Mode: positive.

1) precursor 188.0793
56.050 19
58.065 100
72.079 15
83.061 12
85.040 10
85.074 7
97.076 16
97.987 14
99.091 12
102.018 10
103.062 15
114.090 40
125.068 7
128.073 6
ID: Fragments with one fitting formula: 97.076 C5H9N2+, 85.040 C3H5N2O+, 83.061 C4H7N2+, 58.065 C3H8N+, 56.050 C3H6N+. Formula candidates: C5H10N5O3+ 0.09. RT 57 s.

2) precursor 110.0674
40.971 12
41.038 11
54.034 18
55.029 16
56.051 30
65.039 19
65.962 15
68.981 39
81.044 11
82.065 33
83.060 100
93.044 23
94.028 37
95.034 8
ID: Fragments with one fitting formula: 41.038 C3H5+. RT 59 s.

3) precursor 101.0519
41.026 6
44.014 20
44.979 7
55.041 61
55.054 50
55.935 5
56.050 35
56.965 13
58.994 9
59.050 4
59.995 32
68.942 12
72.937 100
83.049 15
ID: No annotation. RT 59 s.

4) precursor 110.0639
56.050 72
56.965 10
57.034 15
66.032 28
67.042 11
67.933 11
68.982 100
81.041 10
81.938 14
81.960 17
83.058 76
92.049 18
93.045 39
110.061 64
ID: Not annotated. RT 61 s.

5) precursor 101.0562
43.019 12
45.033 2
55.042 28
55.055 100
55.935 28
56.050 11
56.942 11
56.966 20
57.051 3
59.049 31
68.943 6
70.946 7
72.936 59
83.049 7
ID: Fragments with one fitting formula: 59.049 C3H7O+. RT 63 s.

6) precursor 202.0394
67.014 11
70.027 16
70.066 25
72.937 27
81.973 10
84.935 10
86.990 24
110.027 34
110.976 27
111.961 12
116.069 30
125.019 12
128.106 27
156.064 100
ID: Precursor loses C3H9NO2 to 110.976. Fragments with one fitting formula: 70.066 C4H8N+. Often a marker: 70.066 (proline immonium); isomers are possible. RT 65 s.

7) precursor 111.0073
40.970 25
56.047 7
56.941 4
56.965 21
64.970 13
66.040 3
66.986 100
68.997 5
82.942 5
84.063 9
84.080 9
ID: Tentative composition C5H3O3+. May be an in-source fragment. Much of the strong signal is not assigned to this ion. RT 68 s.

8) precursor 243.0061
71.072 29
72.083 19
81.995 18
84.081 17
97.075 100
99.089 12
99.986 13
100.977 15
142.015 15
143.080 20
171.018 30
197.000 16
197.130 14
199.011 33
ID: Precursor loses CH2O2 to 197.000. RT 70 s.

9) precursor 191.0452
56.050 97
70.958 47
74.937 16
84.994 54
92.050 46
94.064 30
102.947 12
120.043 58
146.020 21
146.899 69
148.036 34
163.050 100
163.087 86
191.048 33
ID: C9H7N2O3+; most likely C9H6N2O3 as [M+H]+. No structure assigned. Much of the strong signal is not assigned to this ion. RT 71 s.

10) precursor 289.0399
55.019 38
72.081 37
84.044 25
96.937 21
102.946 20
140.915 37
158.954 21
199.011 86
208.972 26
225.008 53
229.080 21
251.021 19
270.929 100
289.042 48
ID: Fragments with one fitting formula: 72.081 C4H10N+, 55.019 C3H3O+. RT 71 s.

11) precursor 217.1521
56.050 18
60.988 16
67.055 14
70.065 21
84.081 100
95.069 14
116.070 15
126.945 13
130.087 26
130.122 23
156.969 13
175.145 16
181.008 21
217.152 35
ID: Fragments with one fitting formula: 116.070 C5H10NO2+. RT 74 s.

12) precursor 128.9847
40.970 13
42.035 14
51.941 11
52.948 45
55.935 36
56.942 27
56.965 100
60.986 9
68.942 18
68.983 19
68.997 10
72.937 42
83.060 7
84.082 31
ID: No annotation. RT 75 s.

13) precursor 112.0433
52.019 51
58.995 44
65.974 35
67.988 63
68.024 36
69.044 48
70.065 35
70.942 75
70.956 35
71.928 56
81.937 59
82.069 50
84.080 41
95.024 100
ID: No confident match or formula. RT 76 s.

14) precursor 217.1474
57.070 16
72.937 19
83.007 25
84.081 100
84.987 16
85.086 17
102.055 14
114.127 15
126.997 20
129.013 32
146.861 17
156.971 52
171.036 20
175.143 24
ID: Fragments with one fitting formula: 114.127 C7H16N+, 84.081 C5H10N+, 57.070 C4H9+. Often a marker: 84.081 (lysine or pipecolate immonium); isomers are possible. RT 76 s.

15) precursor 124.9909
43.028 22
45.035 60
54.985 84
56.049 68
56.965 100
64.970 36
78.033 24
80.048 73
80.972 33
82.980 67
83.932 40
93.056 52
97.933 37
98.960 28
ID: Precursor loses C2H2O to 82.980, C2H4O2 to 64.970, SO3 to 45.035. RT 77 s.

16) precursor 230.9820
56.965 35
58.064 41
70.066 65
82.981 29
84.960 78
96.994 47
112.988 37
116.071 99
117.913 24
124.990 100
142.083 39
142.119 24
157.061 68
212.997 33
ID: Not annotated. RT 78 s.

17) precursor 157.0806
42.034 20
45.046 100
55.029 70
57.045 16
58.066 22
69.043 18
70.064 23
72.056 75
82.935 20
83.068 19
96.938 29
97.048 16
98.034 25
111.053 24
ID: Fragments with one fitting formula: 98.034 C3H4N3O+, 58.066 C3H8N+, 57.045 C2H5N2+, 55.029 C2H3N2+, 42.034 C2H4N+. RT 79 s.

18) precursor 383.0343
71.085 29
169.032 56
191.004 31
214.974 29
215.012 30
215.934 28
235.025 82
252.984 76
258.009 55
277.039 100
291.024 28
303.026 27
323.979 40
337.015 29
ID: Fragments with one fitting formula: 71.085 C5H11+. RT 82 s.

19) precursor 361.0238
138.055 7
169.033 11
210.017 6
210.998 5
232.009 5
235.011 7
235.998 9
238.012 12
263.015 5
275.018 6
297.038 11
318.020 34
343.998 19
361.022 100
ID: Precursor loses NH3 to 343.998. Fragments with one fitting formula: 138.055 C7H8NO2+. RT 82 s.

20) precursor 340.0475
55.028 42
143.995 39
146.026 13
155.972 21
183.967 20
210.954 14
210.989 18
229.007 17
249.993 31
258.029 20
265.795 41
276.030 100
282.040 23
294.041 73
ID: Precursor loses CH2O2 to 294.041, CH2O2 + H2O to 276.030. Fragments with one fitting formula: 55.028 C2H3N2+. RT 86 s.

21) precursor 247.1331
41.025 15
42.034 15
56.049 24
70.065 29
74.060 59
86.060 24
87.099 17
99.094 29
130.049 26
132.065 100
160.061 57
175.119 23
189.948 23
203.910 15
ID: Fragments with one fitting formula: 86.060 C4H8NO+, 74.060 C3H8NO+, 70.065 C4H8N+, 56.049 C3H6N+, 42.034 C2H4N+. Often a marker: 70.065 (proline immonium); isomers are possible. RT 87 s.

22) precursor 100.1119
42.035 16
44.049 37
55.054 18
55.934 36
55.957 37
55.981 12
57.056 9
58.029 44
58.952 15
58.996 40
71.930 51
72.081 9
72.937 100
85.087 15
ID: C6H14N+; most likely C6H13N as [M+H]+. No structure assigned. Much of the strong signal is not assigned to this ion. RT 89 s.

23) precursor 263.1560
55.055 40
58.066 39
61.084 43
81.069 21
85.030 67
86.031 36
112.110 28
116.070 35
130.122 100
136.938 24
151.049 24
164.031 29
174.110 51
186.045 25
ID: Fragments with one fitting formula: 58.066 C3H8N+, 55.055 C4H7+. RT 91 s.

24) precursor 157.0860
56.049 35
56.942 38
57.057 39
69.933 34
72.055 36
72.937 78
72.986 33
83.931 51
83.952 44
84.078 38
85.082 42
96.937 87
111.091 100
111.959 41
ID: No confident match or formula. RT 91 s.

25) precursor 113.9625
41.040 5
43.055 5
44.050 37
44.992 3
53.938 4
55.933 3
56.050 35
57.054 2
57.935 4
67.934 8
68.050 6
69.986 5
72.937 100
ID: No confident match or formula. RT 93 s.

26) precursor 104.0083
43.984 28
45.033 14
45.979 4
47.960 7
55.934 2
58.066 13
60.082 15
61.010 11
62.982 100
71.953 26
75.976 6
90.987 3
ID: Not annotated. RT 93 s.

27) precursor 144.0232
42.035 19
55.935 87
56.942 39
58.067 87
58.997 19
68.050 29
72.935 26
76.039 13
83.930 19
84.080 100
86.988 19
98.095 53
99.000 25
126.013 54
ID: Precursor loses H2O to 126.013. Fragments with one fitting formula: 68.050 C4H6N+. RT 95 s.

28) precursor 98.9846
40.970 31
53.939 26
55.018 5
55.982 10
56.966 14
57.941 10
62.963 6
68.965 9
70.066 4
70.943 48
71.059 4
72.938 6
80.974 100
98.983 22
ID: Reads as inorganic or metal-containing ion. RT 99 s.

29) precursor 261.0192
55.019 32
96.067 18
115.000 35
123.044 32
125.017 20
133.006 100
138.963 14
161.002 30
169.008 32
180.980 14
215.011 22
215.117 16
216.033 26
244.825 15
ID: Fragments with one fitting formula: 55.019 C3H3O+. RT 99 s.

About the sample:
Sample origin: Homo sapiens
Instrument: 6545 Q-TOF LC/MS
Dose: 5 uL injection
Method: reversed-phase LC
Data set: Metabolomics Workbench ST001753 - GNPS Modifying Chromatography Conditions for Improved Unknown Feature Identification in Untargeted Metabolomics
Tags: GNPS
